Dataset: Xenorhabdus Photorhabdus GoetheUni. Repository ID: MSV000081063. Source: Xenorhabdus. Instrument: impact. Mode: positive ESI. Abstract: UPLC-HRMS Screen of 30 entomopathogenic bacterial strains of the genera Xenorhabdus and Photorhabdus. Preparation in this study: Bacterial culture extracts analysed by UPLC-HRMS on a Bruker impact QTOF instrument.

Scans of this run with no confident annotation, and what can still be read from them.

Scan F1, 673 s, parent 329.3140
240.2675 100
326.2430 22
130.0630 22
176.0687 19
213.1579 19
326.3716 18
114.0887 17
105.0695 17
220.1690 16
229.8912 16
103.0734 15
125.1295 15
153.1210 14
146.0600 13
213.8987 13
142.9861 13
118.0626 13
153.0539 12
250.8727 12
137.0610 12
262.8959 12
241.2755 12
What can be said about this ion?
Tentative composition C19H41N2O2+. Another ion of the same compound would help confirm this. Some main peaks are unassigned, so the spectrum may be mixed.

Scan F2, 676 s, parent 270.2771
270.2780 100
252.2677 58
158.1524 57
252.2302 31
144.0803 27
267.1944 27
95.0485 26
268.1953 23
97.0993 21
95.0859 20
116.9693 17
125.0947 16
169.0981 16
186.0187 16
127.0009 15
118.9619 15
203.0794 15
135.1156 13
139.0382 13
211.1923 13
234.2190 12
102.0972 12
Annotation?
Tentative composition C17H36NO+.

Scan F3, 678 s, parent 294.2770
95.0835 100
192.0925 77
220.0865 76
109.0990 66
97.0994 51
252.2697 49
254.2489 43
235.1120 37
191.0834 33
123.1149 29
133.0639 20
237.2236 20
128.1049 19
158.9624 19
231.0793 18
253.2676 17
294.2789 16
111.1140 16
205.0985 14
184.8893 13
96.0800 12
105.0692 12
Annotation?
Tentative composition C19H36NO+.

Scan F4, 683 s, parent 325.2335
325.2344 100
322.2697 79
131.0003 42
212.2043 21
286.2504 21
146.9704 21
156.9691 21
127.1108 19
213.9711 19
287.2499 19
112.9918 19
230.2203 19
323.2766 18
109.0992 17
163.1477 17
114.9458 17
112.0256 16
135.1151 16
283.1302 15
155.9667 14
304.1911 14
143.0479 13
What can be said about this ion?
Tentative composition C17H34NaO4+. Another ion of the same compound would help confirm this. Some main peaks are unassigned, so the spectrum may be mixed.

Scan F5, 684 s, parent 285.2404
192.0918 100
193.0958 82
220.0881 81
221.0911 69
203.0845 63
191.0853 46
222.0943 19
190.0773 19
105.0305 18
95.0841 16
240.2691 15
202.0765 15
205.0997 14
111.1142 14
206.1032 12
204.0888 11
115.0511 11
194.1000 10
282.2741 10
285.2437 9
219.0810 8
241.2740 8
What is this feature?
Tentative composition C17H33O3+. A better scan would help confirm this. Some main peaks are unassigned, so the spectrum may be mixed.

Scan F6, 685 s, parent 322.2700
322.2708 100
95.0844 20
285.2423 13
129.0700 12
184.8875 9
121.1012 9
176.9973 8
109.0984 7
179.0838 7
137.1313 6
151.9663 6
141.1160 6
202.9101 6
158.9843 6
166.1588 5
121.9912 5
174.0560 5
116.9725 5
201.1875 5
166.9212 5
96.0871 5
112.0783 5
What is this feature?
The ion is C18H37NNaO2+. Another ion of the same compound would help confirm this.

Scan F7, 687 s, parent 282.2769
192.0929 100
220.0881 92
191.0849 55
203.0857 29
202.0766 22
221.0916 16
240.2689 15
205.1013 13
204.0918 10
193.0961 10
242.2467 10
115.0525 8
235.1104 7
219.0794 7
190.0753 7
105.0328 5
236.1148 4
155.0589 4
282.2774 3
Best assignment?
Tentative composition C18H36NO+. A better scan would help confirm this. Some main peaks are unassigned, so the spectrum may be mixed.

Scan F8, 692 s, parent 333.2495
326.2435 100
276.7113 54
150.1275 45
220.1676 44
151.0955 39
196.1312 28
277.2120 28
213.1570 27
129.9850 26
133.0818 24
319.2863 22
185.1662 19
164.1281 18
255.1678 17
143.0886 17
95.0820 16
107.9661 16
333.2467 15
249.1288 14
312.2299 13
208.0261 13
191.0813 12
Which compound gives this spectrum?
Small ions: 150.1275 C10H16N+.

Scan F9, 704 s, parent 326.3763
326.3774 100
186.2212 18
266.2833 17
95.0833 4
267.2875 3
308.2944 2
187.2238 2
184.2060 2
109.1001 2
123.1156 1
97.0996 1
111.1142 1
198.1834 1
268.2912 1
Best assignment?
Tentatively Didecyl-dimethylammonium, CCCCCCCCCC[N+](C)(C)CCCCCCCCCC or a related isomer (C22H48N, [M]+).

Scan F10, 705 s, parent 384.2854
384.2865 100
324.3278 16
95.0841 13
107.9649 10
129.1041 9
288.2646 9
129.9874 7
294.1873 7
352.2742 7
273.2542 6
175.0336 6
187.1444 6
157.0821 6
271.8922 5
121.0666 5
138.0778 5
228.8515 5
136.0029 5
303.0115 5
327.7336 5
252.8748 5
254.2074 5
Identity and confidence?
The ion is C23H39NNaO2+. Another ion of the same compound would help confirm this.

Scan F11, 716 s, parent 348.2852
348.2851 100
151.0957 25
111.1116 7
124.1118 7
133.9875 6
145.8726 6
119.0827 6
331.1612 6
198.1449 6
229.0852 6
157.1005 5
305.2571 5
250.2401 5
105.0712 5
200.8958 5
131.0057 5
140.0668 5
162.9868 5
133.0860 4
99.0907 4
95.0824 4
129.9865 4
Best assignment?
Tentative composition C20H39NNaO2+. Another ion of the same compound would help confirm this.

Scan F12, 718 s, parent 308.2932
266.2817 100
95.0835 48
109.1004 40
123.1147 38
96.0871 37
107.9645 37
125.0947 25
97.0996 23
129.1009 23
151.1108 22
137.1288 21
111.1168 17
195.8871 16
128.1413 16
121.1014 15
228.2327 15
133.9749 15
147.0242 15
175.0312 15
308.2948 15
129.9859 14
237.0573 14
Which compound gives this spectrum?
Neutral losses: C2H2O to 266.2817. Candidate ion formulas, none certain: C20H38NO+, score 0.62. Top candidate: [M+H]+ of C20H37NO. If C20H38NO+: peaks explained: 266.2817 C18H36N+, 151.1108 C10H15O+, 128.1413 C8H18N+, 125.0947 C8H13O+, 123.1147 C9H15+, 121.1014 C9H13+, 111.1168 C8H15+, 109.1004 C8H13+, 97.0996 C7H13+, 95.0835 C7H11+.

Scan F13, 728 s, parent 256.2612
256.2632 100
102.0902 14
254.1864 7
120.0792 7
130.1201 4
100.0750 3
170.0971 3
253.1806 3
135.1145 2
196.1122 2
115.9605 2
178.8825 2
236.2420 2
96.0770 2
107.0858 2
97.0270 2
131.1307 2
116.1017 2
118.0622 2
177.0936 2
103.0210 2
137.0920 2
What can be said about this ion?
The ion is C16H34NO+. A better scan would help confirm this.

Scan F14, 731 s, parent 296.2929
254.2834 100 C17H36N+ loss of C2H2O
220.0875 52
256.2628 37 C16H34NO+ loss of C3H4
192.0918 34
296.2956 29
221.0908 20
255.2868 19
97.0994 12 C7H13+ loss of C12H25NO
193.0951 11
202.0761 9
205.0979 9
229.8065 7
111.1153 7 C8H15+ loss of C11H23NO
95.0863 6 C7H11+
203.0822 6
235.1110 6
107.9665 5
231.0777 5
147.1173 5 C11H15+ loss of C8H23NO
169.9828 5
190.0782 5
121.1022 5
Annotation?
C19H38NO+; most likely C19H37NO as [M+H]+. No structure assigned.
Ranked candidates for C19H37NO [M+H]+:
- 17% CCCCCCCCC=CCCCCCCCNC(C)=O (in silico)
- 83% something else

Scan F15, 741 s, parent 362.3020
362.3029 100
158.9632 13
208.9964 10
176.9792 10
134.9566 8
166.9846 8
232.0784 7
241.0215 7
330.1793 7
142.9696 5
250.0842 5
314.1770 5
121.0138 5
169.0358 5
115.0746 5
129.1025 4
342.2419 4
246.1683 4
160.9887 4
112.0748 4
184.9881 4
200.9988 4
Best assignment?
The ion is C21H41NNaO2+. Another ion of the same compound would help confirm this.
